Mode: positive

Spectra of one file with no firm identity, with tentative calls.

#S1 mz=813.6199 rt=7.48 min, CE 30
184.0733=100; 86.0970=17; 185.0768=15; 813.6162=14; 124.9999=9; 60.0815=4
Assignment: Probably PC 38:3, C46H86NO8P, as [M+H]+. What was isolated is the M+1 isotope of that ion.

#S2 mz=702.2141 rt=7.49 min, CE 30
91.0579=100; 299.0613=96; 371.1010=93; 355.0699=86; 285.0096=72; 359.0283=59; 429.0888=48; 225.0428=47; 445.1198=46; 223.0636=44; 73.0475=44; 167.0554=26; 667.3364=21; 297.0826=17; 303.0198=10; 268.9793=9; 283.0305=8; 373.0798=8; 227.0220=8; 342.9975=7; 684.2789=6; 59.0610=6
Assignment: Reads as siloxane background ion.

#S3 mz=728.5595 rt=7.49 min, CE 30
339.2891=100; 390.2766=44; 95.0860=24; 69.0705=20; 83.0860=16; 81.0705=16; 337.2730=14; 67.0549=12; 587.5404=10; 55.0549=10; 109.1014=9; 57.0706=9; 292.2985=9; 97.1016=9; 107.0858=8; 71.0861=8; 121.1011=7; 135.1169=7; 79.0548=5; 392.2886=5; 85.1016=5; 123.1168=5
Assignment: The ion is C41H79NO7P+.

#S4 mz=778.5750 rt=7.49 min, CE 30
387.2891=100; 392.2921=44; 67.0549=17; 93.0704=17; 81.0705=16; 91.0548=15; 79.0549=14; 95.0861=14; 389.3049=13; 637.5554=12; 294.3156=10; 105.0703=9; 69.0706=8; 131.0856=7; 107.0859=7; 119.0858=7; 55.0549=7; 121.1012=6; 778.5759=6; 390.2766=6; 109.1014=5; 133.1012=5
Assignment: The ion is C45H81NO7P+.

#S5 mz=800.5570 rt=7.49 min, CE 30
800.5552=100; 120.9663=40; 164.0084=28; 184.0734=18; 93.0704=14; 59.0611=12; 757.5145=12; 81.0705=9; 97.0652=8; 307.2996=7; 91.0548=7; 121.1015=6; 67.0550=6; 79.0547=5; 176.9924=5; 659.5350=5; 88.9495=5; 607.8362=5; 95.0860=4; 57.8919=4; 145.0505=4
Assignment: The ion is C45H80NNaO7P+. Class: Glycerophospholipids. Another ion of the same compound would help confirm this.
Fragment ions: 67.0550 C5H7+; 79.0547 C6H7+; 81.0705 C6H9+; 91.0548 C7H7+; 93.0704 C7H9+; 95.0860 C7H11+; 97.0652 C6H9O+; 121.1015 C9H13+; 145.0505 C6H9O4+; 164.0084 C2H8NNaO4P+; 176.9924 C3H7NaO5P+; 800.5552 C45H80NNaO7P+ precursor

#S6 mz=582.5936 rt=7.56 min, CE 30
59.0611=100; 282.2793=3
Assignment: [M+NH4]+ of C36H72N2O2; a weak lead is N-[2-(hexadecanoylamino)ethyl]octadecanamide, CCCCCCCCCCCCCCCCCC(=O)NCCNC(=O)CCCCCCCCCCCCCCC or something close to it. This scan alone may not settle the call.
Fragment ions: 59.0611 C2H7N2+
Structure candidates for C36H72N2O2 [M+NH4]+, most likely first: N-[2-(hexadecanoylamino)ethyl]octadecanamide, CCCCCCCCCCCCCCCCCC(=O)NCCNC(=O)CCCCCCCCCCCCCCC, p=0.67; something else, p=0.33

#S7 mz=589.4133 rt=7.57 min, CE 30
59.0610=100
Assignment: Low-mass fragments fit 59.0610 C2H7N2+. Ranked ion formulas (unconfirmed): C34H58N2O4P+ (score 0.08, explains 64%). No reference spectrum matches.

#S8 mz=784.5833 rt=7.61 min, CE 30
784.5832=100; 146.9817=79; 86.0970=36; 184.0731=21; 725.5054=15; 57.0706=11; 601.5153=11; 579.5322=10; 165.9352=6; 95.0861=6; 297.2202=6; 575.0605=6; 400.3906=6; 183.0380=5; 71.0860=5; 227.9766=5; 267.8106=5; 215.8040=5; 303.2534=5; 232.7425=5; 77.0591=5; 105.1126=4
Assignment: The ion is C42H84NNaO8P+. Class: Glycerophospholipids.
Fragment ions: 57.0706 C4H9+; 71.0860 C5H11+; 77.0591 C3H9O2+; 86.0970 C5H12N+; 95.0861 C7H11+; 146.9817 C2H5NaO4P+; 303.2534 C17H35O4+; 784.5832 C42H84NNaO8P+ precursor

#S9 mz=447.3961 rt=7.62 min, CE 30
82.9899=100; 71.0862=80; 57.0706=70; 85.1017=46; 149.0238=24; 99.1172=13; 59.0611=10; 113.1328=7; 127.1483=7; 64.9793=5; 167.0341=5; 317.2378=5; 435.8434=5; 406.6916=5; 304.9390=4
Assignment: C26H56O3P+; most likely C26H55O3P as [M+H]+. No structure assigned.
Fragment ions: 57.0706 C4H9+; 71.0862 C5H11+; 82.9899 H4O3P+; 85.1017 C6H13+; 99.1172 C7H15+; 113.1328 C8H17+; 127.1483 C9H19+
Structure candidates for C26H55O3P [M+H]+, most likely first: ditridecyl hydrogen phosphite, CCCCCCCCCCCCCOP(O)OCCCCCCCCCCCCC, p=0.30; bis(11-methyldodecyl) hydrogen phosphite, CC(C)CCCCCCCCCCOP(O)OCCCCCCCCCCC(C)C, p=0.07; octyl bis(3,5,5-trimethylhexyl) phosphite, CCCCCCCCOP(OCCC(C)CC(C)(C)C)OCCC(C)CC(C)(C)C, p=0.04; decyl dioctyl phosphite, CCCCCCCCCCOP(OCCCCCCCC)OCCCCCCCC, p=0.04; CC(C)CCCCCCCOP(OCCCCCC(C)C)OCCCCCC(C)C (in silico), p=0.03; something else, p=0.52

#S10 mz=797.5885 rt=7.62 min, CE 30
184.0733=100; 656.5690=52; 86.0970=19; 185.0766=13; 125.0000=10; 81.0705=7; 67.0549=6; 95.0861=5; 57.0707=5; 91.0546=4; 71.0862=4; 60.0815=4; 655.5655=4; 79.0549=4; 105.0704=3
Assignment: The ion is C45H83NO8P+. Class: Glycerophospholipids. What was isolated is the M+1 isotope of that ion.

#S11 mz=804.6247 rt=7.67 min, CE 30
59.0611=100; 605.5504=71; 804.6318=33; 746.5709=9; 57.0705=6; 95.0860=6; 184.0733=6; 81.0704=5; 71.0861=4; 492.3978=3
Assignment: The ion is C46H88NNaO6P+. Another ion of the same compound would help confirm this.

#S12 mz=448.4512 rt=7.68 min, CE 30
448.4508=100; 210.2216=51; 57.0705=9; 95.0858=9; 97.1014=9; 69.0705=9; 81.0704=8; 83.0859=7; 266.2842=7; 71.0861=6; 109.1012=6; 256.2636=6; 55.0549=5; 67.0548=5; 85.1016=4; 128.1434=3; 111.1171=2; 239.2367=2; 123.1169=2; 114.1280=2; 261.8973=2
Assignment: Ion formula probably C30H58NO+.
Fragment ions: 55.0549 C4H7+; 57.0705 C4H9+; 67.0548 C5H7+; 69.0705 C5H9+; 71.0861 C5H11+; 81.0704 C6H9+; 83.0859 C6H11+; 85.1016 C6H13+; 95.0858 C7H11+; 97.1014 C7H13+; 109.1012 C8H13+; 111.1171 C8H15+; 128.1434 C8H18N+; 210.2216 C14H28N+; 256.2636 C16H34NO+ (loss of C14H24); 448.4508 C30H58NO+ precursor

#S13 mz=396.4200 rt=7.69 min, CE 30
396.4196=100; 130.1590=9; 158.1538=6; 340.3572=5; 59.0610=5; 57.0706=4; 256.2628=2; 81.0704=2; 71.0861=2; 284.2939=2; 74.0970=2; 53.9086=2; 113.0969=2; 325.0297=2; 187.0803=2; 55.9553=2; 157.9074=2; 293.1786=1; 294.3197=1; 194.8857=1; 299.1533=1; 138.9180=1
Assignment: Ion formula probably C26H54NO+.

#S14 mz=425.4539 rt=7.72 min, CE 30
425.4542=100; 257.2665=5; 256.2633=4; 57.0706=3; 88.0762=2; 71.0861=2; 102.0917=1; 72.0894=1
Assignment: Ion formula probably C28H58NO+. What was isolated is the M+1 isotope of that ion.

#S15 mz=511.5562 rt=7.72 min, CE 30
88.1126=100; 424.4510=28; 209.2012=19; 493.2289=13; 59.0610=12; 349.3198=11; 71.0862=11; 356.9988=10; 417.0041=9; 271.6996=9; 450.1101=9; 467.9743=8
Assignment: Low-mass fragments fit 88.1126 C5H14N+, 71.0862 C5H11+, 59.0610 C2H7N2+. Ranked ion formulas (unconfirmed): C33H71N2O+ (score 0.37, explains 35%). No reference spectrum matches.

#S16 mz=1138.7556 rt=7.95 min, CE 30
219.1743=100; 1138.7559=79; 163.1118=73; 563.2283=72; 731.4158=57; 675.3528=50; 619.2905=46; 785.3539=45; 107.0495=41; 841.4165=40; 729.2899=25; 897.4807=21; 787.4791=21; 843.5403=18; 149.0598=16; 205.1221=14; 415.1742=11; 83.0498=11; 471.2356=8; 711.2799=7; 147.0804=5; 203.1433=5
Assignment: Ion formula probably C69H104NO12+.
Fragment ions: 83.0498 C5H7O+; 107.0495 C7H7O+; 147.0804 C10H11O+; 149.0598 C9H9O2+; 163.1118 C11H15O+; 203.1433 C14H19O+; 205.1221 C13H17O2+; 219.1743 C15H23O+; 785.3539 C45H53O12+; 787.4791 C48H67O9+; 841.4165 C49H61O12+; 897.4807 C53H69O12+; 1138.7559 C69H104NO12+ precursor
Structure candidates for C69H100O12 [M+NH4]+, most likely first: CC(C)(C)c1cc(CCC(=O)OC(OC(=O)CCc2cc(C(C)(C)C)c(O)c(C(C)(C)C)c2)(OC(=O)CCc2cc(C(C)(C)C)c(O)c(C(C)(C)C)c2)OC(=O)CCc2cc(C(C)(C)C)c(O)c(C(C)(C)C)c2)cc(C(C)(C)C)c1O, p=0.11; CC(C)(C)c1cc(CCC(=O)OCC(COC(=O)CCc2cc(C(C)(C)C)c(O)c(C(C)(C)C)c2)(COC(=O)CCc2cc(C(C)(C)C)c(O)c(C(C)(C)C)c2)COC(=O)CCc2cc(C(C)(C)C)c(O)c(C(C)(C)C)c2)ccc1O, p=0.09; something else, p=0.80

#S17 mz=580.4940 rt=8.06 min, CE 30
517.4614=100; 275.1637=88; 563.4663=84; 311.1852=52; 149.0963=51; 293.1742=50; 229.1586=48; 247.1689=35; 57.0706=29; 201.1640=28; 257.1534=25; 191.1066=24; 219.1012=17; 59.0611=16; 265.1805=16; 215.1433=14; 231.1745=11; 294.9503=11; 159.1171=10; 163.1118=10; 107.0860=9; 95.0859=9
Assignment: C35H66NO5+; most likely C35H62O5 as [M+NH4]+. No structure assigned.

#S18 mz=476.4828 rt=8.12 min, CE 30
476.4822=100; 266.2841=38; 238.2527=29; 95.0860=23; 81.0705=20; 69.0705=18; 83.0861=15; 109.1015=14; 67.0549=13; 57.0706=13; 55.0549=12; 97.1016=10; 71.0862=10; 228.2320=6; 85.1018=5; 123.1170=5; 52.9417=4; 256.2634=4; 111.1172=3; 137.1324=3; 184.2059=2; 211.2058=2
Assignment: The ion is C32H62NO+.
Fragment ions: 55.0549 C4H7+; 57.0706 C4H9+; 67.0549 C5H7+; 69.0705 C5H9+; 71.0862 C5H11+; 81.0705 C6H9+; 83.0861 C6H11+; 85.1018 C6H13+; 95.0860 C7H11+; 97.1016 C7H13+; 109.1015 C8H13+; 111.1172 C8H15+; 123.1170 C9H15+; 137.1324 C10H17+; 184.2059 C12H26N+; 211.2058 C14H27O+; 476.4822 C32H62NO+ precursor

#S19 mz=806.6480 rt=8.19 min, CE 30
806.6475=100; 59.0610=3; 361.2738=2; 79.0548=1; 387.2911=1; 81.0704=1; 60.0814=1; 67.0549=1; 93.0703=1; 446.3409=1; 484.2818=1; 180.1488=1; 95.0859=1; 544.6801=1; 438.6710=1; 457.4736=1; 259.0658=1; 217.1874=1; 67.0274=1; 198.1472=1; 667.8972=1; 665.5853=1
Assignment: The ion is C46H89NNaO8+. Another ion of the same compound would help confirm this.

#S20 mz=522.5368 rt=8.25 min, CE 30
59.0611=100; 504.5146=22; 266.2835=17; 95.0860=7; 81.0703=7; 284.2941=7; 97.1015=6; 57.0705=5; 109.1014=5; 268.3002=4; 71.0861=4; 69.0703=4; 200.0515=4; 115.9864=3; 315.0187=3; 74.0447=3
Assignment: Low-mass fragments fit 109.1014 C8H13+, 97.1015 C7H13+, 95.0860 C7H11+, 81.0703 C6H9+, 59.0611 C2H7N2+, 57.0705 C4H9+. Ranked ion formulas (unconfirmed): C33H68N3O+ (score 0.11, explains 53%). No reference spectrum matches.

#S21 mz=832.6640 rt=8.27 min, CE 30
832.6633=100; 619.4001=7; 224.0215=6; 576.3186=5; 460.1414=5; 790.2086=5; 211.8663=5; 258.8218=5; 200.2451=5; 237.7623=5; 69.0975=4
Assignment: The ion is C48H91NNaO8+. Another ion of the same compound would help confirm this.

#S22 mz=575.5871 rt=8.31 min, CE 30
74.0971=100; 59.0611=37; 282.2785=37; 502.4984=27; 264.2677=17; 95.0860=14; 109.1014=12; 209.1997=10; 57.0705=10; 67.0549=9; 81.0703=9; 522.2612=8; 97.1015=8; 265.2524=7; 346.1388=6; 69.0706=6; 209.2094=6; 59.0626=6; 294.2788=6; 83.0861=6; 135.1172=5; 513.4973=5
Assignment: Low-mass fragments fit 135.1172 C10H15+, 109.1014 C8H13+, 97.1015 C7H13+, 95.0860 C7H11+, 83.0861 C6H11+, 81.0703 C6H9+, 74.0971 C4H12N+, 69.0706 C5H9+, 67.0549 C5H7+, 57.0705 C4H9+. No confident formula. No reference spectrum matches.
